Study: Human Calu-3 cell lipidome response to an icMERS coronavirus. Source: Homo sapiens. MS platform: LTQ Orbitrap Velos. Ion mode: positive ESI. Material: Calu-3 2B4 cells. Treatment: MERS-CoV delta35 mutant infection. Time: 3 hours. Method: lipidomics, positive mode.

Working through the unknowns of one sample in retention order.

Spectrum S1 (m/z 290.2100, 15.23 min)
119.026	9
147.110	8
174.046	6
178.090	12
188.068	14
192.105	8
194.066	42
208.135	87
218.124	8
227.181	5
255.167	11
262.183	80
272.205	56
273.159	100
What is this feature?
Tentative composition C18H28NO2+. Some main peaks are unassigned, so the spectrum may be mixed.

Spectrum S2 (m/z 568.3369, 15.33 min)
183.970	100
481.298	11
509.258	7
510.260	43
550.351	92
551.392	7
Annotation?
Tentative composition C30H51NO7P+. A better scan would help confirm this. Some main peaks are unassigned, so the spectrum may be mixed.

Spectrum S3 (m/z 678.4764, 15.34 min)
121.065	10	C8H9O+
133.086	100	C6H13O3+
149.023	13	C8H5O3+
165.091	21	C10H13O2+
177.112	31	C8H17O4+
193.049	16	C10H9O4+
209.117	9	C12H17O3+
235.097	9	C13H15O4+
247.205	37	C17H27O+
291.231	84	C19H31O2+
335.258	11	C21H35O3+
341.065	9
575.154	14
661.226	64
What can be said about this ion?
[M+NH4]+ of C35H64O11; a weak lead is CCCCCCCCCc1ccc(OCCOCCOCCOCCOCCOCCOCCOCCOCCOCCO)cc1 or something close to it.
Ranked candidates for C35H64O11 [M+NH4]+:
  CCCCCCCCCc1ccc(OCCOCCOCCOCCOCCOCCOCCOCCOCCOCCO)cc1, p=34%
  CC(C)CC(C)CC(C)c1ccc(OCCOCCOCCOCCOCCOCCOCCOCCOCCOCCO)cc1, p=6%
  CCC(C)CCC(CC)c1ccc(OCCOCCOCCOCCOCCOCCOCCOCCOCCOCCO)cc1, p=6%
  CCCCCCC(C)(C)c1ccc(OCCOCCOCCOCCOCCOCCOCCOCCOCCOCCO)cc1, p=4%
  CC(C)CCCCCCc1ccc(OCCOCCOCCOCCOCCOCCOCCOCCOCCOCCO)cc1, p=3%
  something else, p=47%

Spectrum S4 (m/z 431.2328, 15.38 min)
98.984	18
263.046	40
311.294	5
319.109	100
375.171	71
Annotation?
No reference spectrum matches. Tentative formulas, best first: C25H36O4P+ (86% of fragment height). Neutral losses: C4H8 to 375.171.

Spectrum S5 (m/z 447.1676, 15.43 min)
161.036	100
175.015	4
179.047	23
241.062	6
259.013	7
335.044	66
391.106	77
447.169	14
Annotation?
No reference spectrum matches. Tentative formulas, best first: C20H33O7P2+ (100% of fragment height); C25H29NaO4P+ (100% of fragment height). Neutral losses: C4H8 to 391.106.

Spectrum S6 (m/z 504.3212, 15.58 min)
319.109	7	C17H20O4P+
375.171	100	C21H28O4P+
431.233	69	C25H36O4P+
487.296	20	C29H44O4P+
What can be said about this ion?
Tentative composition C29H47NO4P+.
Ranked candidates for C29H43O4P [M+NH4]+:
  CC(C)(C)c1cc2c(c(C(C)(C)C)c1)OP(=O)(O)Oc1c(cc(C(C)(C)C)cc1C(C)(C)C)C2, p=47%
  something else, p=53%

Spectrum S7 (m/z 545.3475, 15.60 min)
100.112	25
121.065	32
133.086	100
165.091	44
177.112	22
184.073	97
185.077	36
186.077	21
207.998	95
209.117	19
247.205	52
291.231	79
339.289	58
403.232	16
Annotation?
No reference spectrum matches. No formula scored well. Fragments with one fitting formula: 133.086 C6H13O3+, 121.065 C8H9O+, 100.112 C6H14N+.

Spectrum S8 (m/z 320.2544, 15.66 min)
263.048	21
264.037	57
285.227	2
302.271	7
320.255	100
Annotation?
Tentative composition C18H35NNaO2+. This ion alone may not settle the call.

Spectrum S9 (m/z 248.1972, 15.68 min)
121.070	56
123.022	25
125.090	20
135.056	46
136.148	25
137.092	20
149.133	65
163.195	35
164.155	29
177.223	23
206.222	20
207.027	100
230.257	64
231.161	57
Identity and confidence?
Tentative composition C14H27NNaO+. This ion alone may not settle the call. Some main peaks are unassigned, so the spectrum may be mixed.

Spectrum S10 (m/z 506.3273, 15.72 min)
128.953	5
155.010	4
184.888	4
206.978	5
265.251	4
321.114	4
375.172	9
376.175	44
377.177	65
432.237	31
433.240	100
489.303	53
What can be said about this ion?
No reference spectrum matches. Tentative formulas, best first: C23H49NNaO9+ (52% of fragment height). Neutral losses: NH3 to 489.303.

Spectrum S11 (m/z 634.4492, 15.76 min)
121.065	20	C8H9O+
131.070	7	C6H11O3+
133.086	100	C6H13O3+
147.080	14	C10H11O+
149.096	6	C10H13O+
163.112	5	C11H15O+
165.091	26	C10H13O2+
177.112	27	C8H17O4+
191.106	6	C12H15O2+
209.117	11	C12H17O3+
247.205	59	C17H27O+
273.221	8	C19H29O+
291.231	90	C19H31O2+
335.258	6	C21H35O3+
Best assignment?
Tentatively Nonoxynol-9, CCCCCCCCCc1ccc(OCCOCCOCCOCCOCCOCCOCCOCCOCCO)cc1 (C33H60O10, [M+NH4]+).
Ranked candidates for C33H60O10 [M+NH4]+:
  Nonoxynol-9, CCCCCCCCCc1ccc(OCCOCCOCCOCCOCCOCCOCCOCCOCCO)cc1, p=52%
  CCC(C)CCC(CC)c1ccc(OCCOCCOCCOCCOCCOCCOCCOCCOCCO)cc1, p=7%
  CCC(C)CC(C)(CC)c1ccc(OCCOCCOCCOCCOCCOCCOCCOCCOCCO)cc1, p=6%
  CCCCCCC(C)(C)c1ccc(OCCOCCOCCOCCOCCOCCOCCOCCOCCO)cc1, p=5%
  something else, p=30%

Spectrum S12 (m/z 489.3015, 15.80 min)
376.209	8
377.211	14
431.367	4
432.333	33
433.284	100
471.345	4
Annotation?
Tentative composition C29H44O4P+. The selected precursor is its M+2 isotope peak.

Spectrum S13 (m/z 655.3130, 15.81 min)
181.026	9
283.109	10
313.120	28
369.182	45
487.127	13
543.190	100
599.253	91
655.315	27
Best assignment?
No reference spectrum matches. Tentative formulas, best first: C40H44N2NaO5+ (100% of fragment height). Neutral losses: C4H8 to 599.253.

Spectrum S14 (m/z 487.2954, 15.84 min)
319.109	18	C17H20O4P+
375.172	100	C21H28O4P+
431.234	15	C25H36O4P+
What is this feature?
Tentatively CC(C)(C)c1cc2c(c(C(C)(C)C)c1)OP(=O)(O)Oc1c(cc(C(C)(C)C)cc1C(C)(C)C)C2 (C29H43O4P, [M+H]+).
Ranked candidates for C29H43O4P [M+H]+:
  CC(C)(C)c1cc2c(c(C(C)(C)C)c1)OP(=O)(O)Oc1c(cc(C(C)(C)C)cc1C(C)(C)C)C2, p=54%
  CC(C)(C)c1ccc2c(C(C)(C)C)c1Cc1c(C(C)(C)C)ccc(c1C(C)(C)C)OP(=O)(O)O2, p=4%
  COP1(=O)Oc2c(cc(C(C)(C)C)cc2C(C)(C)C)-c2cc(C(C)(C)C)cc(C(C)(C)C)c2O1, p=4%
  CC(C)(C)c1cc2c(c(C(C)(C)C)c1)Cc1c(cc(C(C)(C)C)cc1C(C)(C)C)OP(=O)(O)O2, p=4%
  something else, p=34%

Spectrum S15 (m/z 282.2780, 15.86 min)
95.085	8	C7H11+
97.101	13	C7H13+
100.075	6	C5H10NO+
109.101	7	C8H13+
111.117	10	C8H15+
114.091	11	C6H12NO+
121.101	7	C9H13+
128.107	8	C7H14NO+
135.117	12	C10H15+
149.132	10	C11H17+
163.148	7
247.242	35	C18H31+
265.253	31	C18H33O+
282.279	100	C18H36NO+ (precursor)
Identity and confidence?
A weak lead: FA 18:1 amide, C18H35NO, [M+H]+.

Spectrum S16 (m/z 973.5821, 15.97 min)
263.035	5
319.137	11
375.207	57	C22H32O3P+
431.262	45
487.310	100
Which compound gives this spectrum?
Tentative composition C58H87O8P2+. A better scan would help confirm this.
Ranked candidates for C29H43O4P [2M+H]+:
  CC(C)(C)c1cc2c(c(C(C)(C)C)c1)OP(=O)(O)Oc1c(cc(C(C)(C)C)cc1C(C)(C)C)C2, p=30%
  something else, p=70%

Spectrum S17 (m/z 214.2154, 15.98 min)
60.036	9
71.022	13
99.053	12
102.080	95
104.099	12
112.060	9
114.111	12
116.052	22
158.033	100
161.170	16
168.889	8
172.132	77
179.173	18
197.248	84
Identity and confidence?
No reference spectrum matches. No formula scored well.

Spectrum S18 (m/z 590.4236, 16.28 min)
121.065	24	C8H9O+
131.070	6	C6H11O3+
133.086	100
147.080	13	C10H11O+
149.096	6	C10H13O+
165.091	34	C10H13O2+
177.112	24
191.106	6	C12H15O2+
209.117	16	C12H17O3+
247.205	53	C17H27O+
273.221	6	C19H29O+
291.231	86	C19H31O2+
335.257	7
447.258	7	C22H39O9+
What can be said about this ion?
[M+NH4]+ of C31H56O9; a weak lead is CCCCCCCCCc1ccc(OCCOCCOCCOCCOCCOCCOCCOCCO)cc1 or something close to it.
Ranked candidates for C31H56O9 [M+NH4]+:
  CCCCCCCCCc1ccc(OCCOCCOCCOCCOCCOCCOCCOCCO)cc1, p=32%
  CCCCCCC(C)(C)c1ccc(OCCOCCOCCOCCOCCOCCOCCOCCO)cc1, p=6%
  CCC(C)CCC(CC)c1ccc(OCCOCCOCCOCCOCCOCCOCCOCCO)cc1, p=4%
  CCCCC(CCCC)c1ccc(OCCOCCOCCOCCOCCOCCOCCOCCO)cc1, p=4%
  CCCCCC(C)(CC)c1ccc(OCCOCCOCCOCCOCCOCCOCCOCCO)cc1, p=3%
  something else, p=51%

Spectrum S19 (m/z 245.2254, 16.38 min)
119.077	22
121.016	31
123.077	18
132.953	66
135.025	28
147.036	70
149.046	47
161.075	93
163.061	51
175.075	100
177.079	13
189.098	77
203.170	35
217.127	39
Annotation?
Composition C18H29+; not identified further. A better scan would help confirm this. Some main peaks are unassigned, so the spectrum may be mixed.

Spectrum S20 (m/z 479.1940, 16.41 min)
117.010	51
127.015	47	C2H8O4P+
147.020	41	C5H8O3P+
179.047	28	C6H12O4P+
195.041	9	C6H12O5P+
209.057	22	C7H14O5P+
211.052	9	C10H12O3P+
227.068	13
243.018	25	C6H13O6P2+
273.028	100	C7H15O7P2+
323.176	11	C18H28O3P+
338.276	11
353.187	19	C19H30O4P+
479.192	22	C21H37O8P2+ (precursor)
Annotation?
Likely formula C21H36O8P2 ([M+H]+, ion C21H37O8P2+).
Ranked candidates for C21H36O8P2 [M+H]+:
  COP(=O)(OC)OCC1(CO)COP(Oc2ccc(C(C)(C)C)cc2C(C)(C)C)OC1 (in silico), p=13%
  something else, p=87%

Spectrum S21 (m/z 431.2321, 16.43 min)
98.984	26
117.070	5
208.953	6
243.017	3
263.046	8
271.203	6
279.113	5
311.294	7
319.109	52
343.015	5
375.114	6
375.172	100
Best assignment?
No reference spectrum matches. Tentative formulas, best first: C25H36O4P+ (59% of fragment height). Neutral losses: C4H8 to 375.172.

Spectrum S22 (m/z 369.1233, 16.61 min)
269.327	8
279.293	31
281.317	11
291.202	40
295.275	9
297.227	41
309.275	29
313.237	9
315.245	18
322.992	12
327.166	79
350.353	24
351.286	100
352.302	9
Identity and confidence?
Tentative composition C21H22O4P+. A better scan would help confirm this.

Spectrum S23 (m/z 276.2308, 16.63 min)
117.022	4
131.015	12
145.075	5
159.082	6
171.079	13
241.219	16
259.206	100	C18H27O+
What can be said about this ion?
Tentative composition C18H30NO+.

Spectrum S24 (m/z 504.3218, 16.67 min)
104.107	17
133.085	4
319.109	7	C17H20O4P+
363.280	9
375.172	100	C21H28O4P+
431.234	73	C25H36O4P+
444.254	3
445.232	44
487.297	17	C29H44O4P+
Best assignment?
Tentative composition C29H47NO4P+.
Ranked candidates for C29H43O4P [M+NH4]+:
  CC(C)(C)c1cc2c(c(C(C)(C)C)c1)OP(=O)(O)Oc1c(cc(C(C)(C)C)cc1C(C)(C)C)C2, p=47%
  something else, p=53%

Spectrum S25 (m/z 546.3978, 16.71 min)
121.065	36	C8H9O+
133.086	100
147.080	14	C10H11O+
165.091	46	C10H13O2+
177.112	25
184.073	10
207.998	12
209.117	24	C12H17O3+
247.205	50	C17H27O+
291.232	83	C19H31O2+
339.289	10	C21H39O3+
403.232	16	C20H35O8+
459.248	20
485.203	28
Identity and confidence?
[M+NH4]+ of C29H52O8; a weak lead is CCCCCCCCCc1ccc(OCCOCCOCCOCCOCCOCCOCCO)cc1 or something close to it.
Ranked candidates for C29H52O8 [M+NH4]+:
  CCCCCCCCCc1ccc(OCCOCCOCCOCCOCCOCCOCCO)cc1, p=21%
  CCCCCCC(C)(C)c1ccc(OCCOCCOCCOCCOCCOCCOCCO)cc1, p=17%
  something else, p=62%

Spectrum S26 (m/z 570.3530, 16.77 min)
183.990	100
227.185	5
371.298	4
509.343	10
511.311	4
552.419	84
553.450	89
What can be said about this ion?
Composition C30H53NO7P+; not identified further. A better scan would help confirm this. Some main peaks are unassigned, so the spectrum may be mixed.

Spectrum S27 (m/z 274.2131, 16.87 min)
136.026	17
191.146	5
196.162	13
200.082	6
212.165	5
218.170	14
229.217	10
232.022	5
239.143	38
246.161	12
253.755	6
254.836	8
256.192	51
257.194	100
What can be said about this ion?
Composition C16H29NNaO+; not identified further. This ion alone may not settle the call. Some main peaks are unassigned, so the spectrum may be mixed.

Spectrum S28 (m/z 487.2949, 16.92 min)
319.109	19	C17H20O4P+
375.171	100	C21H28O4P+
431.233	16	C25H36O4P+
Annotation?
Tentatively CC(C)(C)c1cc2c(c(C(C)(C)C)c1)OP(=O)(O)Oc1c(cc(C(C)(C)C)cc1C(C)(C)C)C2 (C29H43O4P, [M+H]+).
Ranked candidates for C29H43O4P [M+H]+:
  CC(C)(C)c1cc2c(c(C(C)(C)C)c1)OP(=O)(O)Oc1c(cc(C(C)(C)C)cc1C(C)(C)C)C2, p=54%
  CC(C)(C)c1ccc2c(C(C)(C)C)c1Cc1c(C(C)(C)C)ccc(c1C(C)(C)C)OP(=O)(O)O2, p=4%
  COP1(=O)Oc2c(cc(C(C)(C)C)cc2C(C)(C)C)-c2cc(C(C)(C)C)cc(C(C)(C)C)c2O1, p=4%
  CC(C)(C)c1cc2c(c(C(C)(C)C)c1)Cc1c(cc(C(C)(C)C)cc1C(C)(C)C)OP(=O)(O)O2, p=4%
  something else, p=34%

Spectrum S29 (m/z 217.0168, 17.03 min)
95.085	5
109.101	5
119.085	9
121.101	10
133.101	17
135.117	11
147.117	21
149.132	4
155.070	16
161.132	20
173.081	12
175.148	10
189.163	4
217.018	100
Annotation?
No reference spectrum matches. No formula scored well.
